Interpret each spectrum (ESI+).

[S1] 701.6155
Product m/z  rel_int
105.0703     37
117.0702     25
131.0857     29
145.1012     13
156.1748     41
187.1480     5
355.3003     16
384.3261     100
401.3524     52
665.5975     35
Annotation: Ion formula probably C44H81N2O4+. This scan alone may not settle the call. tR 430 s.
Peak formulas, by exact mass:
  105.0703: C8H9+
  117.0702: C9H9+
  131.0857: C10H11+
  145.1012: C11H13+
  156.1748: C10H22N+
  187.1480: C14H19+
  355.3003: C25H39O+
  384.3261: C26H42NO+
  401.3524: C26H45N2O+
  665.5975: C44H77N2O2+ (loss of 2 H2O)

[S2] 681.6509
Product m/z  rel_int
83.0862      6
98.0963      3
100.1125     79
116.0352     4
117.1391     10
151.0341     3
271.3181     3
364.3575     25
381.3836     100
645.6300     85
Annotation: [M+H]+ of C42H84N2O4; a weak lead is CCCCCCC(O)CCCCCCCCCCC(=O)NCCCCCCNC(=O)CCCCCCCCCCC(O)CCCCCC or something close to it. Likely class: Fatty Acyls. tR 444 s.
Peak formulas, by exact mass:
  83.0862: C6H11+
  100.1125: C6H14N+
  117.1391: C6H17N2+
  364.3575: C24H46NO+
  381.3836: C24H49N2O+
  645.6300: C42H81N2O2+ (loss of 2 H2O)
Ranked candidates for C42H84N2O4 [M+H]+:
  CCCCCCC(O)CCCCCCCCCCC(=O)NCCCCCCNC(=O)CCCCCCCCCCC(O)CCCCCC: 59%
  none of these: 41%

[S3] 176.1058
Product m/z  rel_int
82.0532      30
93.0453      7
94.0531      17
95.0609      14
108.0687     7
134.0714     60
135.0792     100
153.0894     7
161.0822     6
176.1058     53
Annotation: By mass alone: 134.0714 C7H8N3+. tR 463 s.

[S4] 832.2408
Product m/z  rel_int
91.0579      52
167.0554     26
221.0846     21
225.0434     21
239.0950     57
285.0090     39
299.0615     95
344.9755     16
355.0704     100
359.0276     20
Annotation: Likely siloxane background ion. tR 475 s.

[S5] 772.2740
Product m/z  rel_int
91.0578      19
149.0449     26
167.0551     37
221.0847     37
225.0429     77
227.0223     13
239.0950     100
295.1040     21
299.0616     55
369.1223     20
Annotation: Likely siloxane background ion. tR 476 s.

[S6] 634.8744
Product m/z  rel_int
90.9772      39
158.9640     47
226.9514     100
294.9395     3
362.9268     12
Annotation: Likely inorganic or metal-containing ion. tR 484 s.

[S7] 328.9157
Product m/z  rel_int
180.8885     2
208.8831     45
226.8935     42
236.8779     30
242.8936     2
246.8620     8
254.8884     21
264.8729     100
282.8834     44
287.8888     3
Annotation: Likely inorganic or metal-containing ion. tR 487 s.

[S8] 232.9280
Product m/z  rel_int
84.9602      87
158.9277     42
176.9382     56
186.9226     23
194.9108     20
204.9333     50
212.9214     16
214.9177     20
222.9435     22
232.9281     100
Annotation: Likely inorganic or metal-containing ion. tR 492 s.

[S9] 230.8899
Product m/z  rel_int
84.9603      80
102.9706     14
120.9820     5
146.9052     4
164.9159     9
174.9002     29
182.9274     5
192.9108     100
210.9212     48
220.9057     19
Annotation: Likely inorganic or metal-containing ion. tR 495 s.

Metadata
Instrument: Q Exactive
Preparation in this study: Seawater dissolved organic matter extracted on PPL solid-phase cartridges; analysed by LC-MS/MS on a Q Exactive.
Run type: pooled QC
Study: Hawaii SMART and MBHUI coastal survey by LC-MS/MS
Keywords: DOM, Hawaii, Non-targeted LC-MS/MS
MassIVE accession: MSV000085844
